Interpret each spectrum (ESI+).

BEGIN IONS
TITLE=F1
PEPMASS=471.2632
107.085 3 C8H11+
163.148 8 C12H19+
224.093 8
235.086 7 C15H11N2O+
251.082 4 C15H11N2O2+
261.102 20 C17H13N2O+
262.107 5
263.117 10 C17H15N2O+
287.118 9 C19H15N2O+
288.123 4
289.097 7 C18H13N2O2+
289.133 6 C19H17N2O+
307.107 35 C18H15N2O3+
308.111 8
315.112 8 C20H15N2O2+
333.123 32 C20H17N2O3+
334.127 7
425.259 5 C29H33N2O+
427.274 14 C29H35N2O+
428.278 4
453.253 6 C30H33N2O2+
471.264 100 precursor
END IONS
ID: Best ion formula, uncertain: C30H35N2O3+. Another ion of the same compound would help confirm this. Estimated probability 0.73. tR 8.8 min.

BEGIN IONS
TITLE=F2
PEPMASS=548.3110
95.085 1
109.101 1
144.080 24 C10H10N+
145.084 2
163.148 4 C12H19+
171.091 6 C11H11N2+
209.107 3 C14H13N2+
211.123 1
221.107 1 C15H13N2+
373.263 1 C26H33N2+
427.276 1
429.290 1 C29H37N2O+
445.285 2 C29H37N2O2+
519.285 1 C31H39N2O5+
530.302 4 C32H40N3O4+
531.304 1
548.312 100 precursor
END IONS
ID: Best ion formula, uncertain: C32H42N3O5+. Estimated probability 0.65. tR 8.8 min.

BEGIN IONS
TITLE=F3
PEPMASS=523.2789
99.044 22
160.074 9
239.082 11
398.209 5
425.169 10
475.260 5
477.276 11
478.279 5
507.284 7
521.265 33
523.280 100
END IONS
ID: Formula candidates: C30H39N2O6+ (score 0.57, explains 100%). If right, neutral C30H38N2O6, [M+H]+. Assuming C30H39N2O6+: fragment formulas: 477.276 C29H37N2O4+, 475.260 C29H35N2O4+, 425.169 C23H25N2O6+, 398.209 C27H28NO2+, 239.082 C14H11N2O2+, 160.074 C10H10NO+, 99.044 C5H7O2+. Neutral losses: CH2O2 to 477.276. tR 8.7 min.

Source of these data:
Organism or sample type: Dendrilla (sponge)
Run details: method: C18 reversed phase, positive ESI, Bruker ImpactII Qq-TOF; setting: Solomon Islands; material: frozen sponge tissue; extract: dichloromethane-methanol (1:1)
Data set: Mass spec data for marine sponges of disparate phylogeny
